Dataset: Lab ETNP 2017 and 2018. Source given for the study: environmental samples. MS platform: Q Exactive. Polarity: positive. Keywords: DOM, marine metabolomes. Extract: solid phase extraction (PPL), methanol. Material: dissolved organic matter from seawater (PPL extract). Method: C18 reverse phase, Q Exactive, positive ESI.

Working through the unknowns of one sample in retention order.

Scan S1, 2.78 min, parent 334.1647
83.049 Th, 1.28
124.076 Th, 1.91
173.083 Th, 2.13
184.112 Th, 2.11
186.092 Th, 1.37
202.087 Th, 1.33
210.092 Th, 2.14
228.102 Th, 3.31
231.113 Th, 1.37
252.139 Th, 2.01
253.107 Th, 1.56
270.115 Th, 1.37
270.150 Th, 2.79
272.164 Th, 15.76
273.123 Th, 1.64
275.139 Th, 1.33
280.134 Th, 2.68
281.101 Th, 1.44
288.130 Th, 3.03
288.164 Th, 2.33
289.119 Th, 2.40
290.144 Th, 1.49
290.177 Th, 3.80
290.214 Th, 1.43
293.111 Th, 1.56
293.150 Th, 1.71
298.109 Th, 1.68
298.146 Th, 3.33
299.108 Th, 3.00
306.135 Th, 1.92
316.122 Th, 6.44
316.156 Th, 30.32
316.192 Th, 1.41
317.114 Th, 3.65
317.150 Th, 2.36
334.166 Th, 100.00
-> Tentative composition C18H24NO5+. The call may need more than this one scan.

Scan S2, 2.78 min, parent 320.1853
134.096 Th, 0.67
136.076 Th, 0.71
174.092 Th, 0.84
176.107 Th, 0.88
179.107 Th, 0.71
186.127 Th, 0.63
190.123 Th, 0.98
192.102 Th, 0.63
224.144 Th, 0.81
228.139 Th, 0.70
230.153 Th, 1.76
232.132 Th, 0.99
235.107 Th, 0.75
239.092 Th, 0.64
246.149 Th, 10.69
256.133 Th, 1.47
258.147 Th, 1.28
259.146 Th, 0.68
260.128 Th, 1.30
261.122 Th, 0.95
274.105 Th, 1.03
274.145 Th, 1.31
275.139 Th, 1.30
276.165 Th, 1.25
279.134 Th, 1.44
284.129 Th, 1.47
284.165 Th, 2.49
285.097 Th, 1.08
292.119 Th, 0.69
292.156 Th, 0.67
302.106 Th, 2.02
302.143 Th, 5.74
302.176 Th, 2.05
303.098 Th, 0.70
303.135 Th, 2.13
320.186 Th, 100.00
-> Ion formula C18H26NO4+; adduct and structure open.

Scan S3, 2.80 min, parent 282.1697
84.081 Th, 0.80 = C5H10N+
88.039 Th, 3.91 = C3H6NO2+
89.060 Th, 3.42
107.086 Th, 0.81 = C8H11+
133.086 Th, 2.14
135.081 Th, 0.53 = C9H11O+
176.107 Th, 0.55 = C11H14NO+
190.122 Th, 0.62 = C12H16NO+ (C3H8O3 lost)
192.101 Th, 0.78 = C11H14NO2+ (C4H10O2 lost)
194.118 Th, 0.63 = C11H16NO2+ (C4H8O2 lost)
201.091 Th, 0.52 = C13H13O2+ (C2H11NO2 lost)
204.102 Th, 0.70 = C12H14NO2+ (C3H10O2 lost)
208.096 Th, 0.88 = C11H14NO3+ (C4H10O lost)
208.134 Th, 0.65 = C12H18NO2+ (C3H6O2 lost)
218.082 Th, 0.58
218.117 Th, 1.56 = C13H16NO2+ (C2H8O2 lost)
218.155 Th, 0.69 = C14H20NO+ (CH2O2 + H2O lost)
219.102 Th, 0.67 = C13H15O3+ (C2H9NO lost)
220.097 Th, 0.68 = C12H14NO3+ (C3H10O lost)
220.134 Th, 0.56 = C13H18NO2+ (C2H6O2 lost)
222.112 Th, 0.60 = C12H16NO3+ (C3H8O lost)
222.148 Th, 1.30
236.092 Th, 0.69
236.127 Th, 1.10 = C13H18NO3+ (C2H6O lost)
236.165 Th, 0.80 = C14H22NO2+ (CH2O2 lost)
237.124 Th, 1.04
238.181 Th, 0.96 = C14H24NO2+ (CO2 lost)
239.149 Th, 1.93
246.112 Th, 1.54
246.149 Th, 0.66 = C15H20NO2+ (2 H2O lost)
264.086 Th, 1.64
264.125 Th, 3.31
264.160 Th, 3.12 = C15H22NO3+ (H2O lost)
264.196 Th, 0.75
265.118 Th, 1.81
282.170 Th, 100.00 = C15H24NO4+ (precursor)
-> C15H24NO4+; most likely C15H23NO4 as [M+H]+. No structure assigned.

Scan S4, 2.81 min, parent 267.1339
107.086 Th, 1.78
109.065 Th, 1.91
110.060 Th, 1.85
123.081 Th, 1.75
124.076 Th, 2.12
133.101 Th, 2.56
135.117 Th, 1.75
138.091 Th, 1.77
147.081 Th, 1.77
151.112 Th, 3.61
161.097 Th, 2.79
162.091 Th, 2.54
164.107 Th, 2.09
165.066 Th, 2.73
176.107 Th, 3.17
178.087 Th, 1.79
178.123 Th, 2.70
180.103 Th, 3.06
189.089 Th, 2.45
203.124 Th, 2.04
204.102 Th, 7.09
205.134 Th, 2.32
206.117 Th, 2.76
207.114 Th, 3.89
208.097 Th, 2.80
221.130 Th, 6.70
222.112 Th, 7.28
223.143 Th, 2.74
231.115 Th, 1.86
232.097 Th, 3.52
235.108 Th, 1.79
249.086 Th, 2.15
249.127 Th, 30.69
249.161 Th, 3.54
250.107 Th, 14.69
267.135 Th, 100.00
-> Ion formula C13H19N2O4+; adduct and structure open.

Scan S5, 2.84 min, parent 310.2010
124.076 Th, 1.28 = C7H10NO+
124.112 Th, 26.46 = C8H14N+
133.101 Th, 0.99
157.101 Th, 0.88
159.117 Th, 0.97
178.086 Th, 0.86
184.133 Th, 4.93 = C10H18NO2+
189.091 Th, 0.99
190.086 Th, 0.83
203.107 Th, 0.83
204.100 Th, 1.40
218.117 Th, 1.23
220.133 Th, 0.96
228.102 Th, 0.99
229.123 Th, 0.89
232.095 Th, 1.58
236.091 Th, 1.11
246.110 Th, 2.06
246.150 Th, 0.92
250.105 Th, 1.11
250.143 Th, 0.92
250.180 Th, 0.93
264.125 Th, 2.00
264.161 Th, 0.81
265.120 Th, 1.39
266.212 Th, 2.96 = C16H28NO2+ (CO2 lost)
274.103 Th, 1.79
274.144 Th, 1.13
275.130 Th, 0.88
292.082 Th, 1.29
292.120 Th, 7.66
292.155 Th, 4.88
292.192 Th, 1.47 = C17H26NO3+ (H2O lost)
293.114 Th, 2.51
293.149 Th, 1.13
310.201 Th, 100.00 = C17H28NO4+ (precursor)
-> C17H28NO4+; most likely C17H27NO4 as [M+H]+. No structure assigned.

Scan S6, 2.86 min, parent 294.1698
93.070 Th, 0.93 = C7H9+
96.081 Th, 2.02 = C6H10N+
119.086 Th, 0.70 = C9H11+
124.075 Th, 0.93 = C7H10NO+
145.101 Th, 0.88 = C11H13+
159.117 Th, 0.84 = C12H15+
161.096 Th, 0.68 = C11H13O+
162.091 Th, 0.82 = C10H12NO+
174.091 Th, 0.76 = C11H12NO+
188.107 Th, 0.79 = C12H14NO+
190.087 Th, 0.90 = C11H12NO2+
192.102 Th, 0.68 = C11H14NO2+
204.102 Th, 0.97 = C12H14NO2+ (C4H10O2 lost)
206.117 Th, 1.05 = C12H16NO2+ (C4H8O2 lost)
216.102 Th, 1.26 = C13H14NO2+ (C3H10O2 lost)
220.133 Th, 1.01 = C13H18NO2+ (C3H6O2 lost)
230.117 Th, 1.97 = C14H16NO2+ (C2H8O2 lost)
230.154 Th, 2.40 = C15H20NO+ (CH2O2 + H2O lost)
232.098 Th, 0.69 = C13H14NO3+ (C3H10O lost)
232.132 Th, 1.43
234.112 Th, 1.15 = C13H16NO3+ (C3H8O lost)
234.149 Th, 0.83 = C14H20NO2+ (C2H4O2 lost)
248.092 Th, 0.82
248.125 Th, 2.15
248.166 Th, 2.26
249.123 Th, 1.85
250.180 Th, 1.44 = C15H24NO2+ (CO2 lost)
258.113 Th, 1.87
258.148 Th, 0.84 = C16H20NO2+ (2 H2O lost)
276.089 Th, 1.17
276.125 Th, 7.59
276.160 Th, 7.06 = C16H22NO3+ (H2O lost)
276.197 Th, 1.22
277.118 Th, 3.45
277.154 Th, 1.86
294.170 Th, 100.00 = C16H24NO4+ (precursor)
-> Ion formula C16H24NO4+; adduct and structure open.

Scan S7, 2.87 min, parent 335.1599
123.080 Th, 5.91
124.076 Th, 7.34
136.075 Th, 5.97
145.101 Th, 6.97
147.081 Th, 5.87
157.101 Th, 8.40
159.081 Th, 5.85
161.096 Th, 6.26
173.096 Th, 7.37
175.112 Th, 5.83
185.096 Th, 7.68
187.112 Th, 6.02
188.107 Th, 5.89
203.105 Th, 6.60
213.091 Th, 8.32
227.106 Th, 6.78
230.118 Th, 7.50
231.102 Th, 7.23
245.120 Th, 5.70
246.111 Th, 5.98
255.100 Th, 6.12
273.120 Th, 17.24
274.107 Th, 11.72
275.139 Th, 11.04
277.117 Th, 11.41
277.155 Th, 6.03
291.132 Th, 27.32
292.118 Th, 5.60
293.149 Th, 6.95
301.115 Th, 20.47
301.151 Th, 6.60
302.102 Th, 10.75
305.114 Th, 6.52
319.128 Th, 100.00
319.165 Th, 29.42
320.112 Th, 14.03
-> Mass differences fit C2H4O2 to 275.139. Small ions: 173.096 C12H13O+, 157.101 C12H13+, 145.101 C11H13+, 136.075 C8H10NO+, 124.076 C7H10NO+, 123.080 C8H11O+. Tentative formulas, best first: C17H23N2O5+ 0.32. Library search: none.

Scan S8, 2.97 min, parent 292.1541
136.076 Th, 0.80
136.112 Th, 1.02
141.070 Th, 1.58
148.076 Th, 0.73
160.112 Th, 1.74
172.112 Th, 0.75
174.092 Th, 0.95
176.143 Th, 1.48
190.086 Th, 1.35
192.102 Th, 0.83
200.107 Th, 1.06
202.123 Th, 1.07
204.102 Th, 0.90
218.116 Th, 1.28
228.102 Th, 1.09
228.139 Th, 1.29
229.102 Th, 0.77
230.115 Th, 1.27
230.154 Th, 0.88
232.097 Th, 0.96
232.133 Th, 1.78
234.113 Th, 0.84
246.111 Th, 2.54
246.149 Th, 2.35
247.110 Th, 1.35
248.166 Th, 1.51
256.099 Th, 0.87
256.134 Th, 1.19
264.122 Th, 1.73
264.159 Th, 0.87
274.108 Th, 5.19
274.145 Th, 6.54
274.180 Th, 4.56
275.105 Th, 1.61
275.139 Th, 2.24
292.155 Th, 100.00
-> C16H22NO4+; most likely C16H21NO4 as [M+H]+. No structure assigned.

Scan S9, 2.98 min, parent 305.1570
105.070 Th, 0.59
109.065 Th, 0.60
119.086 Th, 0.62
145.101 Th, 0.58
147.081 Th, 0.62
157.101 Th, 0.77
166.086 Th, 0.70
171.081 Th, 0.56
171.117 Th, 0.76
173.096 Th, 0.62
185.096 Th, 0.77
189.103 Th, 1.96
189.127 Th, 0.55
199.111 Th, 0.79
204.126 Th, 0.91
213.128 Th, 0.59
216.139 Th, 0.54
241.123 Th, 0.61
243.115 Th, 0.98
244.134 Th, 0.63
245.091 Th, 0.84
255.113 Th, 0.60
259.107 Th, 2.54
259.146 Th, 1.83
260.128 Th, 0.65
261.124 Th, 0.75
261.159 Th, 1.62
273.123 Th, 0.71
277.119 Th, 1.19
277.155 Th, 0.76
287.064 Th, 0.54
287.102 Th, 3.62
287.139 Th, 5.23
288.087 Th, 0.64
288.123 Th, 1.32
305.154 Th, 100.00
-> Small ions: 171.117 C13H15+, 157.101 C12H13+, 145.101 C11H13+, 119.086 C9H11+, 109.065 C7H9O+, 105.070 C8H9+. Formula: undetermined. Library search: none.

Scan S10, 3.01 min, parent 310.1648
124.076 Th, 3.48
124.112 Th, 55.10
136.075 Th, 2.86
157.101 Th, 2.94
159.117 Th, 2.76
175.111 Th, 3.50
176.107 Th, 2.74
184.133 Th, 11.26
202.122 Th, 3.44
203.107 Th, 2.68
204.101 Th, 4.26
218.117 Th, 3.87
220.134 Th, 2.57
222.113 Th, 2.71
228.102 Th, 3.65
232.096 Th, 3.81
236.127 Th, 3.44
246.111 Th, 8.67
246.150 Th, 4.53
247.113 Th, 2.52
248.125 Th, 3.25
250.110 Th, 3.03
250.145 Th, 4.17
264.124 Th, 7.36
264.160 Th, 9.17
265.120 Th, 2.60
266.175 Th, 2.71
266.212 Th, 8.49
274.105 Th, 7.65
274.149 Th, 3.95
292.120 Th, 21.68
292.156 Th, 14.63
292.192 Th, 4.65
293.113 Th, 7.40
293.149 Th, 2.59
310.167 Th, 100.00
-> Ion formula C16H24NO5+; adduct and structure open. Another ion of the same compound would help confirm this.

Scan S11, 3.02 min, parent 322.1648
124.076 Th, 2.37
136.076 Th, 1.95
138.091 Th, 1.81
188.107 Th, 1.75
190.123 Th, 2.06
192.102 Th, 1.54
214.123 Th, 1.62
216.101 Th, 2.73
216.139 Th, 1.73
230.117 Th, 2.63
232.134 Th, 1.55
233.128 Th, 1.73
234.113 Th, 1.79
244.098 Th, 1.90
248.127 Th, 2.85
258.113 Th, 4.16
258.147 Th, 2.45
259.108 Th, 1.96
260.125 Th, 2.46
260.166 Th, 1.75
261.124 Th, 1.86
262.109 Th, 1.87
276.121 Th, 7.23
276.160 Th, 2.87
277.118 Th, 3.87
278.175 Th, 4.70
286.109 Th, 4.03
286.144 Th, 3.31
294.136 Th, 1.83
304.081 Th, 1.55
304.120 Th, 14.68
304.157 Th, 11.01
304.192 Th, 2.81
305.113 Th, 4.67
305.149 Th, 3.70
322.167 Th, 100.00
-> Mass differences fit 2 H2O to 286.144, CO2 to 278.175, CH2O2 to 276.160, C5H8O4 to 190.123. Small ions: 138.091 C8H12NO+, 136.076 C8H10NO+, 124.076 C7H10NO+. Formula: undetermined. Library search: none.

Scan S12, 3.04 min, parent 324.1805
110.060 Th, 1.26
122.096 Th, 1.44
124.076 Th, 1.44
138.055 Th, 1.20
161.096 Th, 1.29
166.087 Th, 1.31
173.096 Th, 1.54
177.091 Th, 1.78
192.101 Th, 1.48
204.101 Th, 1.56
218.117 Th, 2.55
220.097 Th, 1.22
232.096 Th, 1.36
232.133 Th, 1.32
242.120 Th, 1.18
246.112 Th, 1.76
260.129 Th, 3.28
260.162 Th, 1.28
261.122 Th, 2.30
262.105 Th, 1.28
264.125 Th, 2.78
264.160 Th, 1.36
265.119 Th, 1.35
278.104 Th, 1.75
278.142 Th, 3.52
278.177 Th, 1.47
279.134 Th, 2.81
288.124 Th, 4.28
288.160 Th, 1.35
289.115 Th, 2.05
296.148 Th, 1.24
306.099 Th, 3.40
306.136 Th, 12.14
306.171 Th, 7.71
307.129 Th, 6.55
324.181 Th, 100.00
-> Tentative composition C17H26NO5+.

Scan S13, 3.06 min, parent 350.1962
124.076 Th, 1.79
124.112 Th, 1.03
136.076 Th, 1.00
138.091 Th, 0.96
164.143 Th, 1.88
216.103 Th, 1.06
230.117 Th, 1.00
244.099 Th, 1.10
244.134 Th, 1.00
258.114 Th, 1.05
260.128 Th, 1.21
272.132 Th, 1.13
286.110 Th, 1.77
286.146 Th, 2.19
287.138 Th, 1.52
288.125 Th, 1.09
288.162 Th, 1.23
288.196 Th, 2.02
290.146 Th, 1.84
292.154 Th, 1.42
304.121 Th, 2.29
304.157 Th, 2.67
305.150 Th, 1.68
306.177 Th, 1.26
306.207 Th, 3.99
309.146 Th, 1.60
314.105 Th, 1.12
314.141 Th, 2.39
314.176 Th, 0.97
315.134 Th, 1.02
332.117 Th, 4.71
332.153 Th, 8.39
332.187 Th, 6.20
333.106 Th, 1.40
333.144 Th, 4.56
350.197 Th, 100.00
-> Tentative composition C19H28NO5+. This scan alone may not settle the call.

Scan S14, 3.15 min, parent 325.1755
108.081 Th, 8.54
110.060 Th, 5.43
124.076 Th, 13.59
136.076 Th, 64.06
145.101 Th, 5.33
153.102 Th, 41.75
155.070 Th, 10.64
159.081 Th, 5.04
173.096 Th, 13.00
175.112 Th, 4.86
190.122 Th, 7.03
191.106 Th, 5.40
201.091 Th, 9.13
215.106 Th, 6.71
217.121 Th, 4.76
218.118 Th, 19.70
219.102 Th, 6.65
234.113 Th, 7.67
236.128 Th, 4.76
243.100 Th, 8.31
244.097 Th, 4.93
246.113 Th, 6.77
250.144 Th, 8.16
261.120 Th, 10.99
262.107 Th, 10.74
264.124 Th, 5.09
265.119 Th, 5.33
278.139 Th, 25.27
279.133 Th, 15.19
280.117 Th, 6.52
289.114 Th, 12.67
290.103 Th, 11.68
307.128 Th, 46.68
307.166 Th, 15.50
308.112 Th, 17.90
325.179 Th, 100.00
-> Mass differences fit H2O to 307.166, C2H6O to 279.133, C2H5NO2 to 250.144, C3H9NO2 to 234.113. Small ions: 155.070 C8H11O3+, 153.102 C8H13N2O+, 145.101 C11H13+, 136.076 C8H10NO+, 124.076 C7H10NO+, 110.060 C6H8NO+, 108.081 C7H10N+. Formula: undetermined. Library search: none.

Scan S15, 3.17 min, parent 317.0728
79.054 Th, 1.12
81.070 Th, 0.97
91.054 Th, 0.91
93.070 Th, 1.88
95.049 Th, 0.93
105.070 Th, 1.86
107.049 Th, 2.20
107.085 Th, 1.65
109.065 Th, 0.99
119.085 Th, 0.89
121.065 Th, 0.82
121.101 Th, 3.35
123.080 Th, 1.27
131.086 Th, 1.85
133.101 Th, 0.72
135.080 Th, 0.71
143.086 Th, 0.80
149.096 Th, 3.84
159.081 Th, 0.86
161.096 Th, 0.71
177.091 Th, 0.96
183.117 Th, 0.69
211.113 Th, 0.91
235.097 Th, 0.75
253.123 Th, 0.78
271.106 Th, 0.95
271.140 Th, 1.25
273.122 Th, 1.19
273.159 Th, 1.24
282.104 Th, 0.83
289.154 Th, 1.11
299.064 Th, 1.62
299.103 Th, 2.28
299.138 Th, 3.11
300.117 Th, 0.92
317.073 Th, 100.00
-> Small ions: 135.080 C9H11O+, 123.080 C8H11O+, 121.065 C8H9O+, 109.065 C7H9O+, 107.085 C8H11+, 107.049 C7H7O+, 105.070 C8H9+, 95.049 C6H7O+, 93.070 C7H9+, 91.054 C7H7+, 81.070 C6H9+, 79.054 C6H7+. Formula: undetermined. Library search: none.
